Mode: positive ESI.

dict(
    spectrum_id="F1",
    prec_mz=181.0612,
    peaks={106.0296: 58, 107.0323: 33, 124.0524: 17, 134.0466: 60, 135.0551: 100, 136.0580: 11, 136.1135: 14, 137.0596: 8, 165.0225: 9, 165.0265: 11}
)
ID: [M+H]+ of C8H8N2O3; best candidate, uncertain: Nicotinuric acid, O=C(O)CNC(=O)c1cccnc1. Retention time: 130 s. CE 15.
Annotated peaks: 135.0551 = C7H7N2O+ (CH2O2 lost); 106.0296 = C6H4NO+ (C2H5NO2 lost)
Structure candidates for C8H8N2O3 [M+H]+, most likely first: Nicotinuric acid, O=C(O)CNC(=O)c1cccnc1: 56%; other: 44%

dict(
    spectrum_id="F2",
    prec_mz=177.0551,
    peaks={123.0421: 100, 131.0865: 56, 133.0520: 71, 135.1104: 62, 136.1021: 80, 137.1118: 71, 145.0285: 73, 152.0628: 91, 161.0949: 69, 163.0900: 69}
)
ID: Ion formula probably C10H9O3+. A better scan would help confirm this. Some main peaks are unassigned, so the spectrum may be mixed. Retention time: 141 s. CE 15.

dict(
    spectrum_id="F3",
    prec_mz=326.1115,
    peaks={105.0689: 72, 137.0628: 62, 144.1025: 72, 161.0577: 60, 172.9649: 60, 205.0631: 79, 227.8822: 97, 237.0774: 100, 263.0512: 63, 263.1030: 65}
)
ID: Composition C15H17N3NaO4+; not identified further. A better scan would help confirm this. Retention time: 154 s. CE 15.

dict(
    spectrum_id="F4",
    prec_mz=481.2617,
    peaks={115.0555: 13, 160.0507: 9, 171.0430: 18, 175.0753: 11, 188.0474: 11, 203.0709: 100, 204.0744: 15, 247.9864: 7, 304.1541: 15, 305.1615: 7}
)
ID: Ion formula probably C20H42NaO11+. Another ion of the same compound would help confirm this. Retention time: 154 s. CE 15.
Annotated peaks: 203.0709 = C12H11O3+; 175.0753 = C11H11O2+; 115.0555 = C9H7+

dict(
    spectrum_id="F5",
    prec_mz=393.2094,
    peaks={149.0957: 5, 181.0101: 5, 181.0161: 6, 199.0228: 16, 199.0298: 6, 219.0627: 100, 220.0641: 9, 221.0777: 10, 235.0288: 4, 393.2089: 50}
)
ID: Ion formula probably C16H34NaO9+. Another ion of the same compound would help confirm this. Some main peaks are unassigned, so the spectrum may be mixed. Retention time: 138 s. CE 15.

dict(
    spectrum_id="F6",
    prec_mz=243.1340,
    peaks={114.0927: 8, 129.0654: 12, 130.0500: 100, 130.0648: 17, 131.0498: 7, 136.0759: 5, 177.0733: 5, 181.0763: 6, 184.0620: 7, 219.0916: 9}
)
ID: Likely formula C11H18N2O4 ([M+H]+, ion C11H19N2O4+). Class: Carboxylic acids and derivatives. Retention time: 140 s. CE 15.
Annotated peaks: 184.0620 = C8H10NO4+ (C3H9N lost); 136.0759 = C8H10NO+; 131.0498 = C9H7O+; 130.0648 = C9H8N+; 130.0500 = C5H8NO3+; 129.0654 = C5H9N2O2+; 114.0927 = C6H12NO+
Structure candidates for C11H18N2O4 [M+H]+, most likely first: C=CCCCC(=O)NC(CCC(N)=O)C(=O)O (in silico): 16%; other: 84%

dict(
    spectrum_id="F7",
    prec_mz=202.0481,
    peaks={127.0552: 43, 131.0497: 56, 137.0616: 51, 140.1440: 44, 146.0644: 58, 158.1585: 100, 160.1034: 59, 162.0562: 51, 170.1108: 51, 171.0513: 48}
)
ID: Ion formula probably C9H9NNaO3+. Another ion of the same compound would help confirm this. Some main peaks are unassigned, so the spectrum may be mixed. Retention time: 146 s. CE 15.

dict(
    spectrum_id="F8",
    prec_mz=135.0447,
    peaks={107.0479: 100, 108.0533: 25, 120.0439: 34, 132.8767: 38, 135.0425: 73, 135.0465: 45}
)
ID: Ion formula probably C8H7O2+. A better scan would help confirm this. Retention time: 161 s. CE 15.
Annotated peaks: 107.0479 = C7H7O+ (CO lost)
Structure candidates for C8H6O2 [M+H]+, most likely first: Phthalaldehyde, O=Cc1ccccc1C=O: 10%; other: 90%

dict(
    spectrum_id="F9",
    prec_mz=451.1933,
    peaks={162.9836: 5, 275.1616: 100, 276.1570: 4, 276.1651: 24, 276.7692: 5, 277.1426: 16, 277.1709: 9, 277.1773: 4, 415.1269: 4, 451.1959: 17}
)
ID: Likely formula C21H32O9 ([M+Na]+, ion C21H32NaO9+). A better scan would help confirm this. Retention time: 170 s. CE 15.
Annotated peaks: 451.1959 = C21H32NaO9+ (precursor); 277.1773 = C15H26NaO3+; 275.1616 = C15H24NaO3+

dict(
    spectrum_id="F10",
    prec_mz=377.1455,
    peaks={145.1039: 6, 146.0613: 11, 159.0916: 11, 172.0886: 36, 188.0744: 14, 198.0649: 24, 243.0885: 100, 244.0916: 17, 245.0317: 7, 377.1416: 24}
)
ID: [M+H]+ of C17H20N4O6, probably Riboflavin, Cc1cc2nc3c(=O)[nH]c(=O)nc-3n(CC(O)C(O)C(O)CO)c2cc1C. Retention time: 137 s. CE 15.
Annotated peaks: 377.1416 = C17H21N4O6+ (precursor); 198.0649 = C11H8N3O+; 159.0916 = C10H11N2+; 146.0613 = C9H8NO+
Structure candidates for C17H20N4O6 [M+H]+, most likely first: Riboflavin, Cc1cc2nc3c(=O)[nH]c(=O)nc-3n(CC(O)C(O)C(O)CO)c2cc1C: 82%; other: 18%

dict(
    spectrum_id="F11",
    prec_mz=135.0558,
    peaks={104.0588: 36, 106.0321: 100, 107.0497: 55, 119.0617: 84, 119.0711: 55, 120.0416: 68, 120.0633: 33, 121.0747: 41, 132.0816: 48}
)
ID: Composition C7H7N2O+; not identified further. A better scan would help confirm this. Some main peaks are unassigned, so the spectrum may be mixed. Retention time: 129 s. CE 15.

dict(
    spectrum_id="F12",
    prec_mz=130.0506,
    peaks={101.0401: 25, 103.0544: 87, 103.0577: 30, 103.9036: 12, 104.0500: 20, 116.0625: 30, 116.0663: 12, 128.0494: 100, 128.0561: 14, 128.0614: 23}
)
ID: Ion formula probably C5H8NO3+. A better scan would help confirm this. Retention time: 150 s. CE 15.

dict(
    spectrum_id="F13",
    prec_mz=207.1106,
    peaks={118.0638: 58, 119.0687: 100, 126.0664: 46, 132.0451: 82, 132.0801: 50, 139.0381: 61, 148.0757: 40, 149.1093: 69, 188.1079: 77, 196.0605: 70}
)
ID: Ion formula probably C11H15N2O2+. The call may need more than this one scan. Some main peaks are unassigned, so the spectrum may be mixed. Retention time: 121 s. CE 15.

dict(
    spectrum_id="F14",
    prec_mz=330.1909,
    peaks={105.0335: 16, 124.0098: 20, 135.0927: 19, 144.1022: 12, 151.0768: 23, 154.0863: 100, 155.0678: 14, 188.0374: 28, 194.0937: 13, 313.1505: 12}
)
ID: A weak lead: CAR 9:2;O2, C16H27NO6, [M+H]+. A better scan would help confirm this. Retention time: 142 s. CE 15.
Annotated peaks: 154.0863 = C8H12NO2+; 151.0768 = C9H11O2+; 144.1022 = C7H14NO2+; 105.0335 = C7H5O+

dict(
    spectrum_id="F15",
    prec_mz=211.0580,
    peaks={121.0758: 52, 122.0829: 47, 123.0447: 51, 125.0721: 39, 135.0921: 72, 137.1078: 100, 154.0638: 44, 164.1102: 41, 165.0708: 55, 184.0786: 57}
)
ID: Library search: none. Formula: undetermined. Retention time: 130 s. CE 15.

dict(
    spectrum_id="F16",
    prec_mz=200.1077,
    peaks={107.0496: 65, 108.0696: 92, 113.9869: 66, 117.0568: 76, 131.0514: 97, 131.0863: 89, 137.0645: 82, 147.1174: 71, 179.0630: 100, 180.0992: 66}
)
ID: Ion formula probably C13H14NO+. A better scan would help confirm this. Some main peaks are unassigned, so the spectrum may be mixed. Retention time: 151 s. CE 15.

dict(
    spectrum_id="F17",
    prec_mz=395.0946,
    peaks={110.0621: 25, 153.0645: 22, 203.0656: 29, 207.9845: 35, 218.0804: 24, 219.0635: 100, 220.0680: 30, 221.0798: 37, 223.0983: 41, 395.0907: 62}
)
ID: Ion formula probably C16H20NaO10+. A better scan would help confirm this. Retention time: 129 s. CE 15.

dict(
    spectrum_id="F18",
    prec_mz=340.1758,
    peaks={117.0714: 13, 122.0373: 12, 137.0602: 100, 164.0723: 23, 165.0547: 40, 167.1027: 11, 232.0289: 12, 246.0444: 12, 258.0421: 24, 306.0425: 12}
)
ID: Ion formula probably C17H26NO6+. Retention time: 139 s. CE 15.
Annotated peaks: 165.0547 = C9H9O3+; 137.0602 = C8H9O2+; 117.0714 = C9H9+

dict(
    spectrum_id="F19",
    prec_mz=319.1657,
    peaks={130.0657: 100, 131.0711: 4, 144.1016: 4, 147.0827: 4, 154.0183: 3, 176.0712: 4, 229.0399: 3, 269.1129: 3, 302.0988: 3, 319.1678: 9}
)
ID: Likely formula C17H22N2O4 ([M+H]+, ion C17H23N2O4+). A better scan would help confirm this. Retention time: 161 s. CE 15.
Annotated peaks: 319.1678 = C17H23N2O4+ (precursor); 176.0712 = C10H10NO2+; 130.0657 = C9H8N+

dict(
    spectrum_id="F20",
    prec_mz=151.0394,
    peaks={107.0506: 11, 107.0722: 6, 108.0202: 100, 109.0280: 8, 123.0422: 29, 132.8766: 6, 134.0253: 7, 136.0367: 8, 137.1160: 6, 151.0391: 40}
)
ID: Ion formula probably C8H7O3+. Retention time: 126 s. CE 15.
Annotated peaks: 151.0391 = C8H7O3+ (precursor); 109.0280 = C6H5O2+ (C2H2O lost); 107.0506 = C7H7O+ (CO2 lost)
Structure candidates for C8H6O3 [M+H]+, most likely first: 4-methyl-3,6-dioxocyclohexa-1,4-diene-1-carbaldehyde, CC1=CC(=O)C(C=O)=CC1=O: 17%; other: 83%

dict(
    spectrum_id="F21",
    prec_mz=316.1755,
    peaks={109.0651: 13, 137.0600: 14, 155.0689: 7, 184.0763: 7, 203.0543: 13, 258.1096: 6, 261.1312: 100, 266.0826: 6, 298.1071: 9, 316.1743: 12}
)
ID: Ion formula probably C15H26NO6+. A better scan would help confirm this. Retention time: 126 s. CE 15.

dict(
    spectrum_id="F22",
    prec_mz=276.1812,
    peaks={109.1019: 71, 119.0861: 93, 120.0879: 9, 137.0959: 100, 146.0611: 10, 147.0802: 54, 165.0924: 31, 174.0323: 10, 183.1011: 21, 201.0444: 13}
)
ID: Ion formula probably C13H26NO5+. A better scan would help confirm this. Retention time: 149 s. CE 15.
Annotated peaks: 183.1011 = C10H15O3+ (C3H11NO2 lost); 165.0924 = C10H13O2+; 147.0802 = C10H11O+; 146.0611 = C9H8NO+; 137.0959 = C9H13O+; 119.0861 = C9H11+; 109.1019 = C8H13+

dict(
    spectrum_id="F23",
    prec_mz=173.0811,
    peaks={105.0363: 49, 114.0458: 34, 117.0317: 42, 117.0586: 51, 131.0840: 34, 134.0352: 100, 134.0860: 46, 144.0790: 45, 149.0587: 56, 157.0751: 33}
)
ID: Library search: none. Formula: undetermined. Retention time: 122 s. CE 15.

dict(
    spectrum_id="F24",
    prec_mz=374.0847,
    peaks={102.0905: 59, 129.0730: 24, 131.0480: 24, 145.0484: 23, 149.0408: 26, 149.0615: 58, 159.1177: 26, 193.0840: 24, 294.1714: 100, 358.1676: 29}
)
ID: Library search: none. Formula: undetermined. Small ions: 159.1177 C12H15+. Retention time: 167 s. CE 15.

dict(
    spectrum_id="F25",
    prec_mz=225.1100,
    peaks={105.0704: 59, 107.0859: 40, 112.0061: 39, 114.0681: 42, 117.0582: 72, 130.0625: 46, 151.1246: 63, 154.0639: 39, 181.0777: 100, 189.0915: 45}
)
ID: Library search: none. Formula: undetermined. Retention time: 149 s. CE 15.

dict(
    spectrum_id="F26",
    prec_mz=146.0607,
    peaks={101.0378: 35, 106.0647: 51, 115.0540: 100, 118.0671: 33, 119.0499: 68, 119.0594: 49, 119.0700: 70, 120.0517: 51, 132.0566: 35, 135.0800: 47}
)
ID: Composition C9H8NO+; not identified further. A better scan would help confirm this. Some main peaks are unassigned, so the spectrum may be mixed. Retention time: 125 s. CE 15.

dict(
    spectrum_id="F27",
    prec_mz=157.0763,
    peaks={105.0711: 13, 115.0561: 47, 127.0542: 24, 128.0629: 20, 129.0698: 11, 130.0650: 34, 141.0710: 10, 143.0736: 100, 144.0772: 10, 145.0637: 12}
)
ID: Ion formula probably C10H9N2+. A better scan would help confirm this. Retention time: 142 s. CE 15.

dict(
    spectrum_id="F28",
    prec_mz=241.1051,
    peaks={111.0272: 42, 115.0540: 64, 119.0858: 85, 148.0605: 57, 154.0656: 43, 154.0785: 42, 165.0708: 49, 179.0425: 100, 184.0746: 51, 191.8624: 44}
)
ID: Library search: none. Formula: undetermined. Retention time: 166 s. CE 15.

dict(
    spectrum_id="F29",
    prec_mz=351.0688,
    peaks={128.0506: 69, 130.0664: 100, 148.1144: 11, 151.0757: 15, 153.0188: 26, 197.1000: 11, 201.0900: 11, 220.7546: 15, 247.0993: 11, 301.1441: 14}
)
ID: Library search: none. Formula: undetermined. Small ions: 130.0664 C9H8N+, 128.0506 C9H6N+. Retention time: 164 s. CE 15.

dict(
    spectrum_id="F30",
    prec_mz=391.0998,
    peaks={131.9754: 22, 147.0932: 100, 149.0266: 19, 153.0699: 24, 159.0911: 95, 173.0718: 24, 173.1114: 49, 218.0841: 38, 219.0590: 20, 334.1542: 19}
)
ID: Ion formula probably C17H20NaO9+. A better scan would help confirm this. Some main peaks are unassigned, so the spectrum may be mixed. Retention time: 158 s. CE 15.

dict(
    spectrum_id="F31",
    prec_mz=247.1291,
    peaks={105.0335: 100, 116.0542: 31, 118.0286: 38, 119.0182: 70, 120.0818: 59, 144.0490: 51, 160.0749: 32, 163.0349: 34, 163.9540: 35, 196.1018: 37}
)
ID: Ion formula probably C10H19N2O5+. A better scan would help confirm this. Some main peaks are unassigned, so the spectrum may be mixed. Retention time: 127 s. CE 15.

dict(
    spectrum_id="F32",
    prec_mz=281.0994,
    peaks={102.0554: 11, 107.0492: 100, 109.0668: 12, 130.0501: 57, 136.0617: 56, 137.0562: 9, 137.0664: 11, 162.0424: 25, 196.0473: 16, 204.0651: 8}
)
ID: Likely formula C10H12N6O4 ([M+H]+, ion C10H13N6O4+). A better scan would help confirm this. Retention time: 121 s. CE 15.
Annotated peaks: 196.0473 = C6H6N5O3+ (C4H7NO lost); 130.0501 = C5H8NO3+; 102.0554 = C4H8NO2+
Structure candidates for C10H12N6O4 [M+H]+, most likely first: 3-hydroxy-2-(7H-purin-6-ylcarbamoylamino)butanoic acid, CC(O)C(NC(=O)Nc1ncnc2nc[nH]c12)C(=O)O: 15%; other: 85%

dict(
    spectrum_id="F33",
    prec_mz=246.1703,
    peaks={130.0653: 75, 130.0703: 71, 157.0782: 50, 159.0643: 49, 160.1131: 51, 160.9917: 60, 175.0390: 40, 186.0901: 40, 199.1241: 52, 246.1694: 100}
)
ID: Ion formula probably C12H24NO4+. A better scan would help confirm this. Some main peaks are unassigned, so the spectrum may be mixed. Retention time: 137 s. CE 15.

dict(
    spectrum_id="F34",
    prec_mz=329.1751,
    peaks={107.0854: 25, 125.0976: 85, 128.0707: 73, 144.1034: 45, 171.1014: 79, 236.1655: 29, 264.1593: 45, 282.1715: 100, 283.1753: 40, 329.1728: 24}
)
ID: Composition C20H25O4+; not identified further. A better scan would help confirm this. Some main peaks are unassigned, so the spectrum may be mixed. Retention time: 158 s. CE 15.

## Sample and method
Mass spectrometer: Waters SYNAPT G2-S
